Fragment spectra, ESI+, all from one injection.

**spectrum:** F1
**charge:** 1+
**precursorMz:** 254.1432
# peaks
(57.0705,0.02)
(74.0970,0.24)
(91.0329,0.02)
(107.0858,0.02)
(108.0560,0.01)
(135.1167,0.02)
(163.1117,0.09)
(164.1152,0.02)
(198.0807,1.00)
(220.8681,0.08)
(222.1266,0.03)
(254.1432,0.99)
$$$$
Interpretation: [M+H]+ of C11H19N5S, probably Irgarol, CSc1nc(NC2CC2)nc(NC(C)(C)C)n1. Likely class: Triazines. It comes off at 451 s.
Assigned peaks: 74.0970 C4H12N+ loss of C7H8N4S; 198.0807 C7H12N5S+ loss of C4H8; 254.1432 precursor
Structure candidates for C11H19N5S [M+H]+, most likely first: Irgarol, CSc1nc(NC2CC2)nc(NC(C)(C)C)n1 (0.90); something else (0.10)

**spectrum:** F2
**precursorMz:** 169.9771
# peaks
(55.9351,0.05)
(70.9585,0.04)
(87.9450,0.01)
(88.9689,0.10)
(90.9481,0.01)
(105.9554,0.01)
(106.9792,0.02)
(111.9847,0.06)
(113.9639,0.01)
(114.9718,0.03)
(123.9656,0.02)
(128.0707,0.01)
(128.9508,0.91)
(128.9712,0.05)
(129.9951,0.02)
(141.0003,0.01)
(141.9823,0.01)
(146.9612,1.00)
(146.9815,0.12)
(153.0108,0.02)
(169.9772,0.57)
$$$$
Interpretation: Reads as inorganic or metal-containing ion. It comes off at 454 s.

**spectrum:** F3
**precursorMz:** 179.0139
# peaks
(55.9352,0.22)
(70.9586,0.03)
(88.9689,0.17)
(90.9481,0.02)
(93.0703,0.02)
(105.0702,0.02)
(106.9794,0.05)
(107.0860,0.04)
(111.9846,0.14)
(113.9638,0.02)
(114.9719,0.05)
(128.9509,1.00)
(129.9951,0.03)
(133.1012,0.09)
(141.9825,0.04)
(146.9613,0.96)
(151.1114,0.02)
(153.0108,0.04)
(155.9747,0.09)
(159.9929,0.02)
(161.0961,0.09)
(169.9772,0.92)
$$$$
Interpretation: Reads as inorganic or metal-containing ion. It comes off at 459 s.

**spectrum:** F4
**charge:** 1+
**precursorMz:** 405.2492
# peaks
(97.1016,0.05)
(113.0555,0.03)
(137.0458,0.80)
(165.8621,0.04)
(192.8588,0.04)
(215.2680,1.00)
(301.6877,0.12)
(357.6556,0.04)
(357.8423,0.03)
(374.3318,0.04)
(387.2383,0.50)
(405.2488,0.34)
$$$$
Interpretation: Best ion formula, uncertain: C21H33N4O4+. A better scan would help confirm this. It comes off at 460 s.

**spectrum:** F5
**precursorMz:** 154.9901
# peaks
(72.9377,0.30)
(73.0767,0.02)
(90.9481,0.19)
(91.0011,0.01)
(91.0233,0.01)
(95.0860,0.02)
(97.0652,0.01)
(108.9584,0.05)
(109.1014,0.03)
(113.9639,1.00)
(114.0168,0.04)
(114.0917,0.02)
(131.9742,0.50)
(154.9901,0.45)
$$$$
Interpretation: Reads as inorganic or metal-containing ion. It comes off at 451 s.

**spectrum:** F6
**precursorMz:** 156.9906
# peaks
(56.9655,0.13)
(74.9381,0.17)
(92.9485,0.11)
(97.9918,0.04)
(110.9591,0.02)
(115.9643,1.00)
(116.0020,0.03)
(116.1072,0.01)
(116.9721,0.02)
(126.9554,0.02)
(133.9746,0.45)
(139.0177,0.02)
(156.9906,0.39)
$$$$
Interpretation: Reads as inorganic or metal-containing ion. It comes off at 459 s.

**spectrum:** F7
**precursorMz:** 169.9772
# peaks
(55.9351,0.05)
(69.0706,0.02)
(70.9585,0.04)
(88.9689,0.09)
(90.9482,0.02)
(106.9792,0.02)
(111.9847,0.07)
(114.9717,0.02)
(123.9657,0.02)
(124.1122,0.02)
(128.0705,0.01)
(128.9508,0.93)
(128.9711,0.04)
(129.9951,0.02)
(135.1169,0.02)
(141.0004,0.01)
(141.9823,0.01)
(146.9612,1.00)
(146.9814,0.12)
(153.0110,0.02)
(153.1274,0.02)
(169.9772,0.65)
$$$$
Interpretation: Reads as inorganic or metal-containing ion. It comes off at 461 s.

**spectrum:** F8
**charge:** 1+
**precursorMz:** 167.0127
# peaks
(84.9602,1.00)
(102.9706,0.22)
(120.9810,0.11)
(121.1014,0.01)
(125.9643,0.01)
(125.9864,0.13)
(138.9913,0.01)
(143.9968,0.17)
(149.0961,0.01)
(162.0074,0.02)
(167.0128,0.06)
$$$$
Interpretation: Reads as inorganic or metal-containing ion. It comes off at 460 s.

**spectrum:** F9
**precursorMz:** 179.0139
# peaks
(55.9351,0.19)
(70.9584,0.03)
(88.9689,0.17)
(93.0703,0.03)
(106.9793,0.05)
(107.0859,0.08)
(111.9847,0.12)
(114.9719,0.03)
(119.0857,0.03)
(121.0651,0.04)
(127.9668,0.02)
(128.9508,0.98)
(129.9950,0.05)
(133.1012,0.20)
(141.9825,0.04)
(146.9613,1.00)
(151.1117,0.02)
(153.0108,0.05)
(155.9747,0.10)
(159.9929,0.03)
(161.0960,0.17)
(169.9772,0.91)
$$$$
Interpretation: Reads as inorganic or metal-containing ion. It comes off at 449 s.

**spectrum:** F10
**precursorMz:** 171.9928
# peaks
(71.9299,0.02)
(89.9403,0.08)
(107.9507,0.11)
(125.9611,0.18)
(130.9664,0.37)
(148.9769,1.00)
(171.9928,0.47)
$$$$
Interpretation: Reads as inorganic or metal-containing ion. It comes off at 461 s.

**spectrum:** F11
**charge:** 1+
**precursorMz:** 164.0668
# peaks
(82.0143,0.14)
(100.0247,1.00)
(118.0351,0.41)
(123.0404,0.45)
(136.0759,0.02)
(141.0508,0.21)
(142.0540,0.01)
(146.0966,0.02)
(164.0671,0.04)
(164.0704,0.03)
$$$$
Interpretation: Likely magnesium adduct ion: MgC6H10N3O+. It comes off at 448 s.

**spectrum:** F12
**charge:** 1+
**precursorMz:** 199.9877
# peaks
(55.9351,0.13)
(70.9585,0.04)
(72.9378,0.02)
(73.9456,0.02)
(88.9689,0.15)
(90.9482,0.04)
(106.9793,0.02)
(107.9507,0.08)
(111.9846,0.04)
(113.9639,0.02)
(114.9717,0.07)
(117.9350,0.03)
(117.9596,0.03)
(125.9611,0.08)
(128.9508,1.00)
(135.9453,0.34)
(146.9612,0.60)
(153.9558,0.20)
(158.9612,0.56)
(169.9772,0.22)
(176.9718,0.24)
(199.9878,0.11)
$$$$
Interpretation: Reads as inorganic or metal-containing ion. It comes off at 455 s.

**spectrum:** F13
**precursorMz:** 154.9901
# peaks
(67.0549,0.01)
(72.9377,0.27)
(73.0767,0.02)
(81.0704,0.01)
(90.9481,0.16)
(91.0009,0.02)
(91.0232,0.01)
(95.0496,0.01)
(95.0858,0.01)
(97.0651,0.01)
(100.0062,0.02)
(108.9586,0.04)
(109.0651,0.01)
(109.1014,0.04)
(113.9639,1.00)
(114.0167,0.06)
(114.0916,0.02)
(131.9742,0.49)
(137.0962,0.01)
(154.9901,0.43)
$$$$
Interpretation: Reads as inorganic or metal-containing ion. It comes off at 458 s.

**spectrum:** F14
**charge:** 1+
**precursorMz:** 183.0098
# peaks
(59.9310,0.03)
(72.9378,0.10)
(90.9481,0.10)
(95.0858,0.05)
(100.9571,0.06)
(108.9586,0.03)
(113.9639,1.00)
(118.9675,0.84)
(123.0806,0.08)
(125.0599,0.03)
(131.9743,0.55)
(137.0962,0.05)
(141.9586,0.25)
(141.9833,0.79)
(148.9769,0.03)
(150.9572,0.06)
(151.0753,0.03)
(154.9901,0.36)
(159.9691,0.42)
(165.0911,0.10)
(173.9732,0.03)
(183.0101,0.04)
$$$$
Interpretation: Reads as inorganic or metal-containing ion. It comes off at 449 s.

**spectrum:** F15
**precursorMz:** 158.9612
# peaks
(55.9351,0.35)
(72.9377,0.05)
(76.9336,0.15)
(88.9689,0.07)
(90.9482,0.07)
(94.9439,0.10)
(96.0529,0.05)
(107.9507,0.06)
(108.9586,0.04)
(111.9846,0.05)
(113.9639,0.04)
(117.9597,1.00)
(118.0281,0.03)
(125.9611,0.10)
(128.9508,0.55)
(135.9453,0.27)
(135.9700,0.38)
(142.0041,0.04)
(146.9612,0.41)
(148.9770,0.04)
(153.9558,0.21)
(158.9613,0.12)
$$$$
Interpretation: Reads as inorganic or metal-containing ion. It comes off at 456 s.

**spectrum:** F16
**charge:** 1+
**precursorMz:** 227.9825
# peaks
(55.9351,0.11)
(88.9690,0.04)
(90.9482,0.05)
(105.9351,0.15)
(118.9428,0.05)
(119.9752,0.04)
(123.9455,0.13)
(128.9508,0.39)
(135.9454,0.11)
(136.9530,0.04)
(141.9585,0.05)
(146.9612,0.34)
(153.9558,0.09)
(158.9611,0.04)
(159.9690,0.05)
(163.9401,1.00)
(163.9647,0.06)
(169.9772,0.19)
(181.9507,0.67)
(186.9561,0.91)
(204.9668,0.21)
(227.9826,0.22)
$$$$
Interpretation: Reads as inorganic or metal-containing ion. It comes off at 451 s.

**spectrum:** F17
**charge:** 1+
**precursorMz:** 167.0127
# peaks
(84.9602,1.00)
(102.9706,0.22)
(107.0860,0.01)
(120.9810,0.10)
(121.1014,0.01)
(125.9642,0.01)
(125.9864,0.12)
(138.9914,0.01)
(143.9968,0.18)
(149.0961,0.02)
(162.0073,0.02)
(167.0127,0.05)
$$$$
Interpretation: Reads as inorganic or metal-containing ion. It comes off at 454 s.

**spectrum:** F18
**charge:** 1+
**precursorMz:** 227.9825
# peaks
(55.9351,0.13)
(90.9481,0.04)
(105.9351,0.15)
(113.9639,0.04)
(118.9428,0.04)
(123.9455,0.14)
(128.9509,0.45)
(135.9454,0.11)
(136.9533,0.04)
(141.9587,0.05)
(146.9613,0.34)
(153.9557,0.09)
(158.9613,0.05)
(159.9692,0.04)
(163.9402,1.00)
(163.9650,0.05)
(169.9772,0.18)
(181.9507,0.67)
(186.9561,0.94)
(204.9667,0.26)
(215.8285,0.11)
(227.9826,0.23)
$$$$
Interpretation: Reads as inorganic or metal-containing ion. It comes off at 456 s.

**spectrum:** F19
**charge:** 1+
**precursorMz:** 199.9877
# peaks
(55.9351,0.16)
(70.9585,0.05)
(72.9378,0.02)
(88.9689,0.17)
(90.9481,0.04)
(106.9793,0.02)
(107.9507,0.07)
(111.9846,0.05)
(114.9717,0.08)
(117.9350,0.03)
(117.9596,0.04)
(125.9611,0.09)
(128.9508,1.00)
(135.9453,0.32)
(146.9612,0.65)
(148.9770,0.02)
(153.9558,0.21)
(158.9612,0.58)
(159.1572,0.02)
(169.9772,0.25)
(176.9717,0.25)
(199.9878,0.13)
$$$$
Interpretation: Reads as inorganic or metal-containing ion. It comes off at 461 s.

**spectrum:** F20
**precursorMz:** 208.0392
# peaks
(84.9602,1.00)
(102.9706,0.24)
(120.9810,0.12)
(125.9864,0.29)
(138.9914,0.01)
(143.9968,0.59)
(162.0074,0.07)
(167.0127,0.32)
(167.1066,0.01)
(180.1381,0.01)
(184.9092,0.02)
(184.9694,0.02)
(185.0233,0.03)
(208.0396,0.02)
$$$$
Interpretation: Likely calcium adduct ion: CaC7H10N3O2+. It comes off at 456 s.

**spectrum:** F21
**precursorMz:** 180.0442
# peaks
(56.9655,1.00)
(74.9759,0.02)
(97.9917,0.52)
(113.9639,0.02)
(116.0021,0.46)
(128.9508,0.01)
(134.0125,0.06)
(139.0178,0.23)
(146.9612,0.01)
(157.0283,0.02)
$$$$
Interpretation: Likely calcium adduct ion: CaC6H10N3O+. It comes off at 458 s.

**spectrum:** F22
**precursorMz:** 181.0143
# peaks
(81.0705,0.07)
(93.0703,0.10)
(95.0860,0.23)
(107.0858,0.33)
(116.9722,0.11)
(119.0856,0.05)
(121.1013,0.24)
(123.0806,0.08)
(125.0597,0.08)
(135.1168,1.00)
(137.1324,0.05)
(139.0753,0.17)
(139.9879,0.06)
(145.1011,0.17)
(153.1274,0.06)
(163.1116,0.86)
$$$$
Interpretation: Reads as inorganic or metal-containing ion. A better scan would help confirm this. It comes off at 455 s.

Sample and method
Study organism: Synechococcus and Environmental
Instrument: Q-Exactive HF
Preparation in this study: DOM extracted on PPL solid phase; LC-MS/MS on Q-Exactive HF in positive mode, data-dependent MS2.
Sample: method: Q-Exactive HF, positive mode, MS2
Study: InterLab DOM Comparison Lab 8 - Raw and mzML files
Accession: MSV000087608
